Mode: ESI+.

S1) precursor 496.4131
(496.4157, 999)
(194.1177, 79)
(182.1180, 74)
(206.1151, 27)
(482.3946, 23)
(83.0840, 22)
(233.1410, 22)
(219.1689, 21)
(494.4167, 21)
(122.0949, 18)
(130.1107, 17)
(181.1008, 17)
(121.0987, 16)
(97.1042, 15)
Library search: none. Formula: undetermined. Low-mass fragments fit 122.0949 C8H12N+. Eluted at 398 s.

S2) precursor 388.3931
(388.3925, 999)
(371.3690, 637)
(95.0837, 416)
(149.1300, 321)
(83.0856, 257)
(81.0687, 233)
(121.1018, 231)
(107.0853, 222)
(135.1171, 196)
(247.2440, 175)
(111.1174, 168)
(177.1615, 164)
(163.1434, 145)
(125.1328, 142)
Composition C27H50N+; not identified further. A better scan would help confirm this. Eluted at 405 s.

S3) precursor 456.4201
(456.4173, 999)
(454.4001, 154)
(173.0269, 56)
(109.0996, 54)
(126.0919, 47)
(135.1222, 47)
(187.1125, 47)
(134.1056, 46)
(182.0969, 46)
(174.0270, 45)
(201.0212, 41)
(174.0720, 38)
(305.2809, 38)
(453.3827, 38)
Tentative composition C31H54NO+. Eluted at 411 s.

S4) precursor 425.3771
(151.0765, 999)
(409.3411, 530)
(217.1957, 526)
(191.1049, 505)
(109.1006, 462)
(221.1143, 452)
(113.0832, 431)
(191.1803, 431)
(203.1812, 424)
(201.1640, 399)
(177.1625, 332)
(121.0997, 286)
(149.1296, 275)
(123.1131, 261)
Fragment formulas: 177.1625 C13H21+, 121.0997 C9H13+, 109.1006 C8H13+. Composition C30H49O+; not identified further. Much of the strong signal is not assigned to this ion. Eluted at 413 s.

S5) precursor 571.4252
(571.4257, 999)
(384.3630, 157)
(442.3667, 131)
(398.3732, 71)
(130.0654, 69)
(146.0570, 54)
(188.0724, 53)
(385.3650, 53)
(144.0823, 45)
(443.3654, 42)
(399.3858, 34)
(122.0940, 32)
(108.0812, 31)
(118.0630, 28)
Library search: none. Formula: undetermined. Eluted at 416 s.

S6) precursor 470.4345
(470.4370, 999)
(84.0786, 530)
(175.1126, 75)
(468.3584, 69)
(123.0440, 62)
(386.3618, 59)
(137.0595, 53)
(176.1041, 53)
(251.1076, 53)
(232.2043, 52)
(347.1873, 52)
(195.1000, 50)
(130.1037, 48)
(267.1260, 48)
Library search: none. Formula: undetermined. Low-mass fragments fit 137.0595 C8H9O2+, 123.0440 C7H7O2+. Eluted at 420 s.

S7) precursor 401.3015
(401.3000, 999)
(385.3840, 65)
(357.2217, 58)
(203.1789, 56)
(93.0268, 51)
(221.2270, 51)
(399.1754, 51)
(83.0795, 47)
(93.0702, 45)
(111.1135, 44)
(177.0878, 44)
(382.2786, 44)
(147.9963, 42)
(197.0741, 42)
Tentative composition C24H42NaO3+. Another ion of the same compound would help confirm this. Eluted at 422 s.

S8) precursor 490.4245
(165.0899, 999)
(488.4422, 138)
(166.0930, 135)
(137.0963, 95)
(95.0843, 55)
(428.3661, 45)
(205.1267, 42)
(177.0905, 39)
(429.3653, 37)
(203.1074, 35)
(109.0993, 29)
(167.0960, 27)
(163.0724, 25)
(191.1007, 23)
Tentative composition C31H56NO3+. A better scan would help confirm this. Eluted at 431 s.
Structure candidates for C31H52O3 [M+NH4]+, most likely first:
  alpha-TOCHOPHERYL ACETATE, CC(=O)Oc1c(C)c(C)c2c(c1C)CCC(C)(CCCC(C)CCCC(C)CCCC(C)C)O2, p=0.29
  other, p=0.71

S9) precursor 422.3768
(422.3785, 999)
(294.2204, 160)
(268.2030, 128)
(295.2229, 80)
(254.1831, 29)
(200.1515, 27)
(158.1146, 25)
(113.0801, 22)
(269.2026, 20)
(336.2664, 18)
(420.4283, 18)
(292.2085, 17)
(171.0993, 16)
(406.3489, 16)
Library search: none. Formula: undetermined. Eluted at 434 s.

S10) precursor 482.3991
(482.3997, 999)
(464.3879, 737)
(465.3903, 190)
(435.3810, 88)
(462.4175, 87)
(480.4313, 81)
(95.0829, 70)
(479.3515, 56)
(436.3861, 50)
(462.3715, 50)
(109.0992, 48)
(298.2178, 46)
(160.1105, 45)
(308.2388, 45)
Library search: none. Candidate ion formulas, none certain: C32H52NO2+, score 0.90. The first would be C32H51NO2 as [M+H]+. If C32H52NO2+: peaks explained: 464.3879 C32H50NO+, 160.1105 C11H14N+. Precursor loses H2O to 464.3879. Eluted at 439 s.

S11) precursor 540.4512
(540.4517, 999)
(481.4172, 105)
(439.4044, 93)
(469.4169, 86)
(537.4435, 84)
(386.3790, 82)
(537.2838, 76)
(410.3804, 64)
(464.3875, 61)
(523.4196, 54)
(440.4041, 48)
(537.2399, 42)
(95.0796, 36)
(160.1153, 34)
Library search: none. Formula: undetermined. Eluted at 446 s.

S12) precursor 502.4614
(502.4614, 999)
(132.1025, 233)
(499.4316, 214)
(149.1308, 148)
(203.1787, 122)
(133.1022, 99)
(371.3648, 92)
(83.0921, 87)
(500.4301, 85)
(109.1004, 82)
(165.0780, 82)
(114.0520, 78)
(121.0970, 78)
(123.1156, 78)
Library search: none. Formula: undetermined. Low-mass fragments fit 149.1308 C11H17+, 123.1156 C9H15+, 109.1004 C8H13+. Eluted at 449 s.

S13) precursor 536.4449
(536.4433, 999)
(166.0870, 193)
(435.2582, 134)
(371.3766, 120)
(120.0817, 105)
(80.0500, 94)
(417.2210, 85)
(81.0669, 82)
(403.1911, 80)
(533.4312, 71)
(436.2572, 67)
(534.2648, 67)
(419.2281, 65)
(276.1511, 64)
Tentative composition C36H58NO2+. A better scan would help confirm this. Eluted at 449 s.

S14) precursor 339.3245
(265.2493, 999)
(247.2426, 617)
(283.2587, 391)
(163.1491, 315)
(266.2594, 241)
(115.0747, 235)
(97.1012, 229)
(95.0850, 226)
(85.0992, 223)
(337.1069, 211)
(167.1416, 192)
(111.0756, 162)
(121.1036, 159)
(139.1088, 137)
Composition C22H43O2+; not identified further. Much of the strong signal is not assigned to this ion. Eluted at 454 s.

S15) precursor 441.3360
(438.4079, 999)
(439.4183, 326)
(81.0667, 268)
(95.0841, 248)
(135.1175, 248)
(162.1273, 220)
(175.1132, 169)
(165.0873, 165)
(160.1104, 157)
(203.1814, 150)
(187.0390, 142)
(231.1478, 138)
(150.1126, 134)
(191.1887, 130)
Tentative composition C29H45O3+. Much of the strong signal is not assigned to this ion. Eluted at 460 s.

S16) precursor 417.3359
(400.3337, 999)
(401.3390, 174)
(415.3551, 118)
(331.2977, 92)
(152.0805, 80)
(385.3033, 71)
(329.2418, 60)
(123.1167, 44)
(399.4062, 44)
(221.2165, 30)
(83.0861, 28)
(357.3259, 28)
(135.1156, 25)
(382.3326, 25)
Tentative composition C27H45O3+. Eluted at 466 s.

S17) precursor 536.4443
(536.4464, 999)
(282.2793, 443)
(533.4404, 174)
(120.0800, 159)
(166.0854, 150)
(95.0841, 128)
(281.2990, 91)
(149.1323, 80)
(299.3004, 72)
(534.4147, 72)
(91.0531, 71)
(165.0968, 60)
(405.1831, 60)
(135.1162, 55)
Composition C36H58NO2+; not identified further. A better scan would help confirm this. Eluted at 477 s.

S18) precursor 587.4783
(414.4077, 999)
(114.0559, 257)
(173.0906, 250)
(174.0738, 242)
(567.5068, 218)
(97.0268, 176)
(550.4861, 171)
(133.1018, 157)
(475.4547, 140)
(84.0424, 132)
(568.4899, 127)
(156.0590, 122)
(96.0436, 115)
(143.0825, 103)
Fragment formulas: 414.4077 C29H52N+, 173.0906 C7H13N2O3+, 96.0436 C5H6NO+. Tentative composition C36H63N2O4+. Eluted at 492 s.

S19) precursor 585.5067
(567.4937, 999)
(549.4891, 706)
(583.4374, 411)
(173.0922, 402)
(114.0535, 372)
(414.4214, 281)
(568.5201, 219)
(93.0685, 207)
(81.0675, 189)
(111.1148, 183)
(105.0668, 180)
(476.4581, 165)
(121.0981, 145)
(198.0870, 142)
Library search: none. Formula: undetermined. Precursor loses H2O to 567.4937. Low-mass fragments fit 114.0535 C5H8NO2+, 93.0685 C7H9+. Eluted at 494 s.

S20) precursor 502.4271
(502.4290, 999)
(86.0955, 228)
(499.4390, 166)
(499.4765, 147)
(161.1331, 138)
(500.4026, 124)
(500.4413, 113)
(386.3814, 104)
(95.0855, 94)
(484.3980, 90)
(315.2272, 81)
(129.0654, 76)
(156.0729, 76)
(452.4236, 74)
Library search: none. Formula: undetermined. Low-mass fragments fit 95.0855 C7H11+, 86.0955 C5H12N+. Eluted at 501 s.

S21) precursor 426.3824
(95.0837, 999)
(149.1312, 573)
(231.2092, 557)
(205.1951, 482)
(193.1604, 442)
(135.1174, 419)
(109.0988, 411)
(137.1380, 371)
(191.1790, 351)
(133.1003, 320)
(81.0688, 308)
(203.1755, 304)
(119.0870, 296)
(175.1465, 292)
Tentative composition C30H49O+. What was isolated is the M+1 isotope of that ion. Eluted at 502 s.

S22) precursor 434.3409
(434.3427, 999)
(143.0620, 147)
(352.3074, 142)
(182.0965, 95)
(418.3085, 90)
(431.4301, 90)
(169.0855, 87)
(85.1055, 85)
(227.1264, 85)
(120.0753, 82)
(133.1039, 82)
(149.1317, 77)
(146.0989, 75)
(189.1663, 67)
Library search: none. Formula: undetermined. Low-mass fragments fit 169.0855 C9H13O3+, 149.1317 C11H17+. Eluted at 505 s.

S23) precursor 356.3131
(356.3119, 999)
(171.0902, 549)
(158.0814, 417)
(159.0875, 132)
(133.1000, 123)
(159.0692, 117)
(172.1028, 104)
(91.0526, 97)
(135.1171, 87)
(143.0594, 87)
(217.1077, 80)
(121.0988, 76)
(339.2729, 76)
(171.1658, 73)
Tentative composition C24H39N2+. What was isolated is the M+1 isotope of that ion. Eluted at 514 s.

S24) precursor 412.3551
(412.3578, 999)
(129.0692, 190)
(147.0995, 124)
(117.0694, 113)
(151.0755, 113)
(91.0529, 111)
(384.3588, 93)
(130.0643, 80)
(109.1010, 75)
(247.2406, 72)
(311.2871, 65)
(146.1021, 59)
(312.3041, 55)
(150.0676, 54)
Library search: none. Formula: undetermined. Precursor loses CO to 384.3588. Low-mass fragments fit 130.0643 C9H8N+, 129.0692 C10H9+, 117.0694 C9H9+, 109.1010 C8H13+, 91.0529 C7H7+. Eluted at 517 s.

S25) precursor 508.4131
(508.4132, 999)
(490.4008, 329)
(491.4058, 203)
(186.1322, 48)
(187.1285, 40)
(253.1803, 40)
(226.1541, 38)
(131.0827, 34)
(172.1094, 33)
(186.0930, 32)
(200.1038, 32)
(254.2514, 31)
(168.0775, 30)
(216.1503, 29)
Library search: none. Formula: undetermined. Precursor loses H2O to 490.4008. Eluted at 520 s.

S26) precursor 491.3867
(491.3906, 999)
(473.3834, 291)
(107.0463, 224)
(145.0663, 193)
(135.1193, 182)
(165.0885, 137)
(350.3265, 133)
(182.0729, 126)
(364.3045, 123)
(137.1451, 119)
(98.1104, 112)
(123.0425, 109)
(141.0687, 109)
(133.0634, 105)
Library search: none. Formula: undetermined. Low-mass fragments fit 141.0687 C11H9+. Eluted at 522 s.

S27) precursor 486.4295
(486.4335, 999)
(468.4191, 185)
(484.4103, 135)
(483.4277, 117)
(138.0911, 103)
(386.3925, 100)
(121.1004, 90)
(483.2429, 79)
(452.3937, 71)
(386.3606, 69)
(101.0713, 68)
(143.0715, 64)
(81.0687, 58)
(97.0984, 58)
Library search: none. Formula: undetermined. Low-mass fragments fit 138.0911 C8H12NO+, 121.1004 C9H13+, 81.0687 C6H9+. Eluted at 538 s.

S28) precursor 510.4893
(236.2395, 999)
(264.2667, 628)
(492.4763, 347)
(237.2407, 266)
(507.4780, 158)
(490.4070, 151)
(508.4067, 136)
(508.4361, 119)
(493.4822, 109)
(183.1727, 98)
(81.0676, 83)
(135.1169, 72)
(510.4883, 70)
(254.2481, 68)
Peaks explained: 492.4763 C32H62NO2+, 264.2667 C18H34N+. Tentative composition C32H64NO3+. Eluted at 540 s.

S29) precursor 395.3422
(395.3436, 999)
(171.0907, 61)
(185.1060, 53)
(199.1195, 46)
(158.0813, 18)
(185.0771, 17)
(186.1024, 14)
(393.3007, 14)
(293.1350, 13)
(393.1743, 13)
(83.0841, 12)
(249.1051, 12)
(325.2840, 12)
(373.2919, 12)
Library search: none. Formula: undetermined. Low-mass fragments fit 171.0907 C11H11N2+, 83.0841 C6H11+. Eluted at 549 s.

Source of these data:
Sample origin: Homo sapiens
Instrument: maXis
Sample metadata: material: feces; method: reverse phase C18, ESI positive, maXis II; clinical group: healthy; extract: methanol-water (1:1)
Dataset: twin study
